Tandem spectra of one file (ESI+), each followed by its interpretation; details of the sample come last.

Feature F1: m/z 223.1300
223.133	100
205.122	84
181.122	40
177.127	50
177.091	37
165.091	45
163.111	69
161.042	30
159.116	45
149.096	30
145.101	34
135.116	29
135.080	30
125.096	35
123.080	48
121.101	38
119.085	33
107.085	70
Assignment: Fragments with one fitting formula: 149.096 C10H13O+, 125.096 C8H13O+. Retention 5.2 min.

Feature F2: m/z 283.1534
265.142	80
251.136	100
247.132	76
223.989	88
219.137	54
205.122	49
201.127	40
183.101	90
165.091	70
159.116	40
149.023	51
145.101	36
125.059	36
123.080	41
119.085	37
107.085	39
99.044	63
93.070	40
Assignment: The ion is C15H23O5+. (p = 1.00). Retention 5.2 min.
Peak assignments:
- 265.142 C15H21O4+ (loss of H2O)
- 247.132 C15H19O3+ (loss of 2 H2O)
- 219.137 C14H19O2+ (loss of CH2O2 + H2O)
- 205.122 C13H17O2+ (loss of C2H6O3)
- 201.127 C14H17O+ (loss of CH6O4)
- 183.101 C10H15O3+
- 165.091 C10H13O2+
- 159.116 C12H15+
- 149.023 C8H5O3+
- 125.059 C7H9O2+
- 123.080 C8H11O+
- 119.085 C9H11+
- 107.085 C8H11+
- 99.044 C5H7O2+
- 93.070 C7H9+

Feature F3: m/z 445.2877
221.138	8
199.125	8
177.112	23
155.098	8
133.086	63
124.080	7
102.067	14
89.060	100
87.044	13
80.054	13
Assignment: Fragments with one fitting formula: 89.060 C4H9O2+, 87.044 C4H7O2+. Commonly read as 89.060 (polyethylene glycol unit), though other structures fit. Retention 5.3 min.

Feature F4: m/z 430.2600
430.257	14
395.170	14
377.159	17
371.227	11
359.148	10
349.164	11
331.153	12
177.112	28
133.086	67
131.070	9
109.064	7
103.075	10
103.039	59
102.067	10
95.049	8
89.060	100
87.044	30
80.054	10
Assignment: Fragments with one fitting formula: 131.070 C6H11O3+, 109.064 C7H9O+, 103.075 C5H11O2+, 103.039 C4H7O3+, 95.049 C6H7O+, 89.060 C4H9O2+, 87.044 C4H7O2+. Commonly read as 89.060 (polyethylene glycol unit), though other structures fit. Retention 5.3 min.

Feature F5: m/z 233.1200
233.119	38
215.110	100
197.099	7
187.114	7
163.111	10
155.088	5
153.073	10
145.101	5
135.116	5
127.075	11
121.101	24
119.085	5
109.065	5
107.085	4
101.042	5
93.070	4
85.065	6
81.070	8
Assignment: Best ion formula, uncertain: C11H21O3S+. (p = 0.82). Retention 5.3 min.
Peak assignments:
- 233.119 C11H21O3S+ (precursor)
- 215.110 C11H19O2S+ (loss of H2O)
- 197.099 C11H17OS+ (loss of 2 H2O)
- 187.114 C10H19OS+ (loss of CH2O2)
- 163.111 C11H15O+ (loss of H6O2S)
- 155.088 C9H15S+ (loss of C2H6O3)
- 153.073 C9H13S+ (loss of C2H8O3)
- 135.116 C10H15+ (loss of CH6O3S)
- 127.075 C7H11O2+
- 119.085 C9H11+
- 109.065 C7H9O+
- 107.085 C8H11+
- 101.042 C5H9S+
- 93.070 C7H9+
- 85.065 C5H9O+
- 81.070 C6H9+

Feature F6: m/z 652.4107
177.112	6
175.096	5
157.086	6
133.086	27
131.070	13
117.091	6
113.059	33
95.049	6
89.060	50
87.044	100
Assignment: Tentatively HO-PEG14-OH, OCCOCCOCCOCCOCCOCCOCCOCCOCCOCCOCCOCCOCCOCCO (C28H58O15, [M+NH4]+). Class: Organooxygen compounds. (p = 0.69). Retention 5.3 min.
Structure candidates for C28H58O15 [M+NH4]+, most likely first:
- HO-PEG14-OH, OCCOCCOCCOCCOCCOCCOCCOCCOCCOCCOCCOCCOCCOCCO, p=69%
- something else, p=31%
Peak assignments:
- 177.112 C8H17O4+
- 175.096 C8H15O4+
- 157.086 C8H13O3+
- 131.070 C6H11O3+
- 117.091 C6H13O2+
- 113.059 C6H9O2+
- 95.049 C6H7O+
- 89.060 C4H9O2+
- 87.044 C4H7O2+

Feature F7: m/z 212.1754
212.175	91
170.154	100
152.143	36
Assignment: Ion C11H22N3O+, likely [M+H]+ of C11H21N3O; structure open. (p = 0.82). Retention 5.3 min.
Peak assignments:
- 212.175 C11H22N3O+ (precursor)
- 170.154 C10H20NO+ (loss of CH2N2)
- 152.143 C10H18N+ (loss of CH4N2O)

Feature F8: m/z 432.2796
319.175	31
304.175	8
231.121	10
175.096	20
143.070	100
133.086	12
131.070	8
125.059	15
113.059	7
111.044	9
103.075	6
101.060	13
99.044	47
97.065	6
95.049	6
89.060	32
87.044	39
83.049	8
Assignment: Tentatively Nonaethylene glycol, OCCOCCOCCOCCOCCOCCOCCOCCOCCO or a related isomer (C18H38O10, [M+NH4]+). (p = 0.55). Retention 5.3 min.
Structure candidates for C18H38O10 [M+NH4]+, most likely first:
- Nonaethylene glycol, OCCOCCOCCOCCOCCOCCOCCOCCOCCO, p=25%
- something else, p=75%
Peak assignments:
- 319.175 C15H27O7+
- 231.121 C11H19O5+
- 175.096 C8H15O4+
- 143.070 C7H11O3+
- 131.070 C6H11O3+
- 125.059 C7H9O2+
- 113.059 C6H9O2+
- 111.044 C6H7O2+
- 103.075 C5H11O2+
- 101.060 C5H9O2+
- 99.044 C5H7O2+
- 97.065 C6H9O+
- 95.049 C6H7O+
- 89.060 C4H9O2+
- 87.044 C4H7O2+
- 83.049 C5H7O+

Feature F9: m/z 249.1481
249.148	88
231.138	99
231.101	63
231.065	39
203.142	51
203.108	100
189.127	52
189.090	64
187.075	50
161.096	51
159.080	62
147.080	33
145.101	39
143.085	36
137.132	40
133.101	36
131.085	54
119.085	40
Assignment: Ion C15H21O3+, likely [M+H]+ of C15H20O3; structure open. (p = 0.99). Retention 5.3 min.
Peak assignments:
- 249.148 C15H21O3+ (precursor)
- 231.138 C15H19O2+ (loss of H2O)
- 203.142 C14H19O+ (loss of CH2O2)
- 189.127 C13H17O+ (loss of C2H4O2)
- 189.090 C12H13O2+ (loss of C3H8O)
- 187.075 C12H11O2+ (loss of C3H10O)
- 161.096 C11H13O+ (loss of C4H8O2)
- 159.080 C11H11O+ (loss of C4H10O2)
- 147.080 C10H11O+
- 143.085 C11H11+
- 137.132 C10H17+
- 131.085 C10H11+
- 119.085 C9H11+

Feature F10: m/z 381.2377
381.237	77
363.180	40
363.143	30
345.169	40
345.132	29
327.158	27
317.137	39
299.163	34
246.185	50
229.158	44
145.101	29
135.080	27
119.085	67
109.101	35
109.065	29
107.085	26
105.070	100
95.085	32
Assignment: Candidate ion formulas, none certain: C20H33N2O5+ (score 0.17, explains 67%). Fragments with one fitting formula: 135.080 C9H11O+, 119.085 C9H11+, 109.101 C8H13+, 109.065 C7H9O+, 107.085 C8H11+, 105.070 C8H9+, 95.085 C7H11+. Retention 5.3 min.

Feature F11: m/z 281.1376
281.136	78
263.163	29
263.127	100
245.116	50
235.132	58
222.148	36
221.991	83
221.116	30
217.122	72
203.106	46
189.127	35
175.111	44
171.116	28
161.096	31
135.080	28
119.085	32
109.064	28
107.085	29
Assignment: Mass differences fit H2O to 263.127, 2 H2O to 245.116, CH2O2 to 235.132, CH2O2 + H2O to 217.122. Fragments with one fitting formula: 171.116 C13H15+, 135.080 C9H11O+, 119.085 C9H11+, 109.064 C7H9O+, 107.085 C8H11+. Retention 5.3 min.

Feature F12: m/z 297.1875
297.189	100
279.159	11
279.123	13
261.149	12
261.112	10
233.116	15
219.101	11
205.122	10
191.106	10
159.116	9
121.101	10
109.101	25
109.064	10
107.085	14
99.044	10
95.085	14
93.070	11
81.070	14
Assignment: Fragments with one fitting formula: 109.101 C8H13+, 109.064 C7H9O+, 107.085 C8H11+, 99.044 C5H7O2+, 95.085 C7H11+, 93.070 C7H9+, 81.070 C6H9+. Retention 5.4 min.

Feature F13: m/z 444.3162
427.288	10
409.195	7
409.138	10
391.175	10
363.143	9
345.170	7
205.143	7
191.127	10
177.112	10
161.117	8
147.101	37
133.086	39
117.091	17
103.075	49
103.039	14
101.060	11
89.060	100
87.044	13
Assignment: Ion C20H46NO9+, likely [M+NH4]+ of C20H42O9; structure open. Class: Organooxygen compounds. (p = 0.88). Retention 5.4 min.
Peak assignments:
- 427.288 C20H43O9+ (loss of NH3)
- 205.143 C10H21O4+
- 191.127 C9H19O4+
- 177.112 C8H17O4+
- 161.117 C8H17O3+
- 147.101 C7H15O3+
- 117.091 C6H13O2+
- 103.075 C5H11O2+
- 103.039 C4H7O3+
- 101.060 C5H9O2+
- 89.060 C4H9O2+
- 87.044 C4H7O2+

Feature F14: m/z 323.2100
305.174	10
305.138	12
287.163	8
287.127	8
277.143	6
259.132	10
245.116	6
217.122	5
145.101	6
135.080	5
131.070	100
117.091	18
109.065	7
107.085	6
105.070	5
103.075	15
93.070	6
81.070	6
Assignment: Fragments with one fitting formula: 135.080 C9H11O+, 131.070 C6H11O3+, 117.091 C6H13O2+, 109.065 C7H9O+, 107.085 C8H11+, 105.070 C8H9+, 103.075 C5H11O2+, 93.070 C7H9+, 81.070 C6H9+. Retention 5.4 min.

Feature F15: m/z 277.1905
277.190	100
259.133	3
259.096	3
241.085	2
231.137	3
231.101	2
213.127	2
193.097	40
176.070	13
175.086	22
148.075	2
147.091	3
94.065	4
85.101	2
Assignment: Ion C16H25N2O2+, likely [M+H]+ of C16H24N2O2; structure open. (p = 0.77). Retention 5.4 min.
Peak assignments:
- 277.190 C16H25N2O2+ (precursor)
- 231.137 C15H19O2+ (loss of CH6N2)
- 213.127 C15H17O+ (loss of CH8N2O)
- 193.097 C10H13N2O2+ (loss of C6H12)
- 176.070 C10H10NO2+
- 175.086 C10H11N2O+
- 148.075 C9H10NO+
- 147.091 C9H11N2+
- 94.065 C6H8N+
- 85.101 C6H13+

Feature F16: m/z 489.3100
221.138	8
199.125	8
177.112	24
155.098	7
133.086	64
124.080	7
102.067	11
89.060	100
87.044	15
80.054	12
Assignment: Fragments with one fitting formula: 89.060 C4H9O2+, 87.044 C4H7O2+. Commonly read as 89.060 (polyethylene glycol unit), though other structures fit. Retention 5.4 min.

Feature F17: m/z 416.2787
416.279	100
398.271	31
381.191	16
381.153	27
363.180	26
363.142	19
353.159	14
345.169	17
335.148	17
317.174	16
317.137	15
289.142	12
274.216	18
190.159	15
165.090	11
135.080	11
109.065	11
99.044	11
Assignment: Best ion formula, uncertain: C25H38NO4+. (p = 0.79). Retention 5.5 min.
Peak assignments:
- 416.279 C25H38NO4+ (precursor)
- 317.174 C19H25O4+ (loss of C6H13N)
- 289.142 C17H21O4+
- 274.216 C18H28NO+
- 190.159 C13H20N+
- 165.090 C10H13O2+
- 135.080 C9H11O+
- 109.065 C7H9O+
- 99.044 C5H7O2+

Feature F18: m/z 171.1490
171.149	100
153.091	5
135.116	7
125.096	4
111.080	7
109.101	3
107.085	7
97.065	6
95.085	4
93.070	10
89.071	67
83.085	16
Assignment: Ion C9H19N2O+, likely [M+H]+ of C9H18N2O; structure open. (p = 0.88). Retention 5.5 min.
Structure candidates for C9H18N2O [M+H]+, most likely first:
- 3-Cyclohexyl-1,1-dimethylurea, CN(C)C(=O)NC1CCCCC1, p=17%
- 1-Cyclohexyl-3-ethylurea, CCNC(=O)NC1CCCCC1, p=5%
- something else, p=78%
Peak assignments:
- 171.149 C9H19N2O+ (precursor)
- 125.096 C8H13O+ (loss of CH6N2)
- 111.080 C7H11O+ (loss of C2H8N2)
- 109.101 C8H13+ (loss of CH6N2O)
- 107.085 C8H11+ (loss of CH8N2O)
- 97.065 C6H9O+ (loss of C3H10N2)
- 95.085 C7H11+ (loss of C2H8N2O)
- 93.070 C7H9+ (loss of C2H10N2O)
- 89.071 C3H9N2O+ (loss of C6H10)
- 83.085 C6H11+ (loss of C3H8N2O)

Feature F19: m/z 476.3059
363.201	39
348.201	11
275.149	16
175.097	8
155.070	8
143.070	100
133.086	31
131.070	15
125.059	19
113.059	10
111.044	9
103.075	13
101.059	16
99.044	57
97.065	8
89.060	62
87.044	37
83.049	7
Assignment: Ion C20H46NO11+, likely [M+NH4]+ of C20H42O11; structure open. (p = 0.80). Retention 5.5 min.
Structure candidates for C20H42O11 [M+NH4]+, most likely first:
- decaethylene glycol, OCCOCCOCCOCCOCCOCCOCCOCCOCCOCCO, p=12%
- something else, p=88%
Peak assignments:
- 363.201 C17H31O8+
- 175.097 C8H15O4+
- 155.070 C8H11O3+
- 143.070 C7H11O3+
- 131.070 C6H11O3+
- 125.059 C7H9O2+
- 113.059 C6H9O2+
- 111.044 C6H7O2+
- 103.075 C5H11O2+
- 101.059 C5H9O2+
- 99.044 C5H7O2+
- 97.065 C6H9O+
- 89.060 C4H9O2+
- 87.044 C4H7O2+
- 83.049 C5H7O+

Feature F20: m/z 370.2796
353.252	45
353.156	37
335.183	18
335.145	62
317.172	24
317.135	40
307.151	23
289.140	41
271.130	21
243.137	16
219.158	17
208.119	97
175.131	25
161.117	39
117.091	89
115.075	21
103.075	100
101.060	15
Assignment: Ion C17H40NO7+, likely [M+NH4]+ of C17H36O7; structure open. Retention 5.5 min.

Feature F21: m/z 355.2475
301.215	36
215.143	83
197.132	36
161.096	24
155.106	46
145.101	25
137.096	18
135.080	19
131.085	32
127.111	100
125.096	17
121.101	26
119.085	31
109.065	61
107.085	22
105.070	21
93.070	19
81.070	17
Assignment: Mass differences fit 3 H2O to 301.215. Fragments with one fitting formula: 155.106 C9H15O2+, 137.096 C9H13O+, 135.080 C9H11O+, 131.085 C10H11+, 127.111 C8H15O+, 125.096 C8H13O+, 119.085 C9H11+, 109.065 C7H9O+, 107.085 C8H11+, 105.070 C8H9+, 93.070 C7H9+, 81.070 C6H9+. Retention 5.6 min.

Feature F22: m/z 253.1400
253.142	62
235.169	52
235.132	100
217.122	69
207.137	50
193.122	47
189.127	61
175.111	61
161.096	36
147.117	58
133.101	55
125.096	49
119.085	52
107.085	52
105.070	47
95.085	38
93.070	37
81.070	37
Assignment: Fragments with one fitting formula: 125.096 C8H13O+, 95.085 C7H11+, 81.070 C6H9+. Retention 5.6 min.

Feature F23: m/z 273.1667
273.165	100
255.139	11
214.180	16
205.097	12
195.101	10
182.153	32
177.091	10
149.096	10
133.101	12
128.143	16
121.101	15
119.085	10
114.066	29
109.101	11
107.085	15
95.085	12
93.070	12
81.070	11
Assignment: Ion C12H26NaO5+, likely [M+Na]+ of C12H26O5; structure open. Class: Organooxygen compounds. This ion alone may not settle the call. (p = 0.92). Retention 5.6 min.
Peak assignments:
- 273.165 C12H26NaO5+ (precursor)
- 149.096 C10H13O+
- 119.085 C9H11+
- 109.101 C8H13+
- 107.085 C8H11+
- 95.085 C7H11+
- 93.070 C7H9+
- 81.070 C6H9+

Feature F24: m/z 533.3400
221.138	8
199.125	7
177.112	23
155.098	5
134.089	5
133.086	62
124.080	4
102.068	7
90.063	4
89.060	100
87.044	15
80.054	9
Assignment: Fragments with one fitting formula: 89.060 C4H9O2+, 87.044 C4H7O2+. Commonly read as 89.060 (polyethylene glycol unit), though other structures fit. Retention 5.6 min.

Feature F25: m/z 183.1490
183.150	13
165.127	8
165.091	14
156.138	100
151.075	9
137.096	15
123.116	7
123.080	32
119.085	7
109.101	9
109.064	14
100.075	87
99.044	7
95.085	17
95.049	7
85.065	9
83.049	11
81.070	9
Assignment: Ion C10H19N2O+, likely [M+H]+ of C10H18N2O; structure open. (p = 0.82). Retention 5.6 min.
Peak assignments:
- 183.150 C10H19N2O+ (precursor)
- 156.138 C9H18NO+ (loss of HCN)
- 137.096 C9H13O+ (loss of CH6N2)
- 123.116 C9H15+ (loss of CH4N2O)
- 123.080 C8H11O+ (loss of C2H8N2)
- 119.085 C9H11+ (loss of CH8N2O)
- 109.101 C8H13+ (loss of C2H6N2O)
- 109.064 C7H9O+ (loss of C3H10N2)
- 100.075 C5H10NO+ (loss of C5H9N)
- 95.085 C7H11+ (loss of C3H8N2O)
- 95.049 C6H7O+ (loss of C4H12N2)
- 85.065 C5H9O+ (loss of C5H10N2)
- 83.049 C5H7O+
- 81.070 C6H9+
